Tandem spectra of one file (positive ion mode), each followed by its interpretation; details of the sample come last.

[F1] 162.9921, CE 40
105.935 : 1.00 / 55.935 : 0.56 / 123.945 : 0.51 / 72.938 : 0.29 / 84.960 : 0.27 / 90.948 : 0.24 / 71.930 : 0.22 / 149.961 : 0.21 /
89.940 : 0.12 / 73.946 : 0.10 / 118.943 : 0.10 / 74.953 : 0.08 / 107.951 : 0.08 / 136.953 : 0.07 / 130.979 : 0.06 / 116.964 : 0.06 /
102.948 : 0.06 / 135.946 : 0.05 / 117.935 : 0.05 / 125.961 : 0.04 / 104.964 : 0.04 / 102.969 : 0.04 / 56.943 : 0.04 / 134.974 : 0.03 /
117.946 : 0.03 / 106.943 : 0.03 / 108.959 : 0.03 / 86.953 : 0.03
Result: Reads as inorganic or metal-containing ion. Confidence 0.80. The spectrum may be mixed. Eluted at 4.4 min.

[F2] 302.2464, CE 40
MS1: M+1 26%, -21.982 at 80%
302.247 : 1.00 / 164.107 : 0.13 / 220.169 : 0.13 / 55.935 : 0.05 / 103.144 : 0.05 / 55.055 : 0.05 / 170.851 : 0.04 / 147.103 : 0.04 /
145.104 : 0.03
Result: The ion is C20H32NO+. A better scan would help confirm this. Confidence 0.92. Eluted at 4.4 min.
Peaks:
  55.055 C4H7+
  164.107 C10H14NO+
  220.169 C14H22NO+
  302.247 precursor

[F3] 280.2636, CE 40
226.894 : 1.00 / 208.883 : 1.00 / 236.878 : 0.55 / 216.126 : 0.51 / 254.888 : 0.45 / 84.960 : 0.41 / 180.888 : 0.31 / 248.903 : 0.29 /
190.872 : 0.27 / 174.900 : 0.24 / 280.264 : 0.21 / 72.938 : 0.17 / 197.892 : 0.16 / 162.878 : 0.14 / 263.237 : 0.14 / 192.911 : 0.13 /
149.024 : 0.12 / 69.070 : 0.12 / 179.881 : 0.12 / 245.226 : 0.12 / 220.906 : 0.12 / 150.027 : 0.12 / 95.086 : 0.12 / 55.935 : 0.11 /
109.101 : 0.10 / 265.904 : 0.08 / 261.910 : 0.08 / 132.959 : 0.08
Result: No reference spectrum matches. No formula scored well. Fragments with one fitting formula: 109.101 C8H13+, 95.086 C7H11+, 69.070 C5H9+. The spectrum may be mixed. Eluted at 4.4 min.

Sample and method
Source: Triticum aestivum
Acquired on: Thermo Q Exactive HF-X Orbitrap
Method: positive polarity, C18
Material: grain
Extract: 80% methanol
Strain: Zhengmai 7698
Run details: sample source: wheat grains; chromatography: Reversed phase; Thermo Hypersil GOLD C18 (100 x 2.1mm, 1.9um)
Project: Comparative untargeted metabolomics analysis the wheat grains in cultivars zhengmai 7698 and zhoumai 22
